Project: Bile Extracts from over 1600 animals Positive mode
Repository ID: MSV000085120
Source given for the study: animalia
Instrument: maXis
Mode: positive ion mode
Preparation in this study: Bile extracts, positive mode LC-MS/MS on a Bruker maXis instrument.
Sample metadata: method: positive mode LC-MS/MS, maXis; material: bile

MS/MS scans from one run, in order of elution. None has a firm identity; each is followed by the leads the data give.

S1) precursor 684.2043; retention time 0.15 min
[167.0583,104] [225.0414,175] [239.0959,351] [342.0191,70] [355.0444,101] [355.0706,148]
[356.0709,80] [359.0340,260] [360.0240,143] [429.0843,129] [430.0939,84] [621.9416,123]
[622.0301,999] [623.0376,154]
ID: Reads as siloxane background ion. A better scan would help confirm this.

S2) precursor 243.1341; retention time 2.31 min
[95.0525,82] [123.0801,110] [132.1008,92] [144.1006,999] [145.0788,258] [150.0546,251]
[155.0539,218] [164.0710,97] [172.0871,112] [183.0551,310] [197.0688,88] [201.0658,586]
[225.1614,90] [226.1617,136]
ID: Unassigned.

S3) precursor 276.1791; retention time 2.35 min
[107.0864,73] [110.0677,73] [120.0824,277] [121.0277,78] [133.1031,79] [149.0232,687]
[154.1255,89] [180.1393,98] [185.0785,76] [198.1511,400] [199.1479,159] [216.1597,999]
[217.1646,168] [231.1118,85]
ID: Precursor loses C2H4O2 to 216.1597. Low-mass fragments fit 107.0864 C8H11+.

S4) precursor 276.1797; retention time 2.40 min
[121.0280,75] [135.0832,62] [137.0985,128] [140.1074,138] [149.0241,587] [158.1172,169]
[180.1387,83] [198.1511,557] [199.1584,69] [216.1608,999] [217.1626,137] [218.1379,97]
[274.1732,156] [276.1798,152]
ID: Ion formula probably C13H26NO5+.

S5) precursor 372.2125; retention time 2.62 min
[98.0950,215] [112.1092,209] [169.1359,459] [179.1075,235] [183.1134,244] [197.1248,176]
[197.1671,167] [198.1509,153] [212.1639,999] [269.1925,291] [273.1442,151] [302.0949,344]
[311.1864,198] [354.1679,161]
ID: Precursor loses C8H13NO5 to 169.1359. Low-mass fragments fit 98.0950 C6H12N+.

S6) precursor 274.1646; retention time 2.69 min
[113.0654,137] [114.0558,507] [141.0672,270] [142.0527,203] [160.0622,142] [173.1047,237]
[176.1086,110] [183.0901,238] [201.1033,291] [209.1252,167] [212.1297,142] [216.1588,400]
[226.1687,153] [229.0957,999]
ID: Low-mass fragments fit 114.0558 C5H8NO2+. Formula candidates: C13H24NO5+ (49% of fragment height).

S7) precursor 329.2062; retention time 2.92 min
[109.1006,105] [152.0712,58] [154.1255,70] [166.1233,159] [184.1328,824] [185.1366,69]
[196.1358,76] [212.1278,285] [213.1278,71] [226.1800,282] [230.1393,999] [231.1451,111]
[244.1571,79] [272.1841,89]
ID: Formula candidates: C16H29N2O5+ (79% of fragment height).

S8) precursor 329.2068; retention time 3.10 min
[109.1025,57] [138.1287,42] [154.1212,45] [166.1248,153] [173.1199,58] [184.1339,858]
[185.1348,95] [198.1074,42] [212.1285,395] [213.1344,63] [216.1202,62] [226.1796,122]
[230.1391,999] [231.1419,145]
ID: Low-mass fragments fit 109.1025 C8H13+. Formula candidates: C16H29N2O5+ (72% of fragment height).

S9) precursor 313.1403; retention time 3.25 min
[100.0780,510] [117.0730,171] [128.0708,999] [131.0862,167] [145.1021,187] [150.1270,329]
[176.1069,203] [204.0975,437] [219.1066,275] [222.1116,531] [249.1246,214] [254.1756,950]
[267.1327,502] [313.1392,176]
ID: Precursor loses CH2O2 + H2O to 249.1246. Low-mass fragments fit 145.1021 C11H13+, 131.0862 C10H11+.

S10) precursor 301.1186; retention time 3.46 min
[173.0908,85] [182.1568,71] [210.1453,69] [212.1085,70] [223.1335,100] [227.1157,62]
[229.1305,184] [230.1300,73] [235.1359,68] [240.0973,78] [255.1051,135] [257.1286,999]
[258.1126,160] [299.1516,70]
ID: Ion C16H17N2O4+, likely [M+H]+ of C16H16N2O4; structure open. A better scan would help confirm this.
Fragment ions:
  212.1085 C14H14NO+ (C2H3NO3 lost)
  257.1286 C15H17N2O2+ (CO2 lost)
  258.1126 C15H16NO3+ (HNCO lost)

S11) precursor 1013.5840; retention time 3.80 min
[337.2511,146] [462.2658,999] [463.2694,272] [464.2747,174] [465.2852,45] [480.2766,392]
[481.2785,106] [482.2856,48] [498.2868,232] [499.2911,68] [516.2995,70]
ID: Ion formula probably C52H89N2O13S2+. This ion alone may not settle the call.

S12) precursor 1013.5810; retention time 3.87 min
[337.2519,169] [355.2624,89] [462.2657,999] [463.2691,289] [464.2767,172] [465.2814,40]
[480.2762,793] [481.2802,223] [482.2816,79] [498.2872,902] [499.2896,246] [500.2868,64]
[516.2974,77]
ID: Ion formula probably C52H89N2O13S2+. This ion alone may not settle the call.
Fragment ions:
  355.2624 C24H35O2+

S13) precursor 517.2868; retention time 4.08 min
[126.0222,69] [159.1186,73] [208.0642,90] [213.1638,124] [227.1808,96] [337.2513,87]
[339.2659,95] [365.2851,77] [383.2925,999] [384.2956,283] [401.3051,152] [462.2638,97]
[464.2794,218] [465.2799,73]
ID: Unassigned.

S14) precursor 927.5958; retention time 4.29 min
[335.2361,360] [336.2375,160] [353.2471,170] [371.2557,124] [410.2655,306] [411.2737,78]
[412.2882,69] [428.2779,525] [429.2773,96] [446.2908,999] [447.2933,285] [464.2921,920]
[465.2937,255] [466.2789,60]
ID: Ion formula probably C52H83N2O12+. Class: Steroids and steroid derivatives.
Fragment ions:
  335.2361 C24H31O+
  353.2471 C24H33O2+
  411.2737 C23H39O6+
  428.2779 C26H38NO4+
  446.2908 C26H40NO5+
  466.2789 C25H40NO7+

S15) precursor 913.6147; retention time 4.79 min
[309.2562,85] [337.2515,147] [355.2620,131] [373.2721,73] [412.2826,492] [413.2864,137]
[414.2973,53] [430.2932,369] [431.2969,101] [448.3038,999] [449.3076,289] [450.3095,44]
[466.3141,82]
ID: Ion formula probably C52H85N2O11+. This ion alone may not settle the call.
Fragment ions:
  412.2826 C26H38NO3+
  430.2932 C26H40NO4+
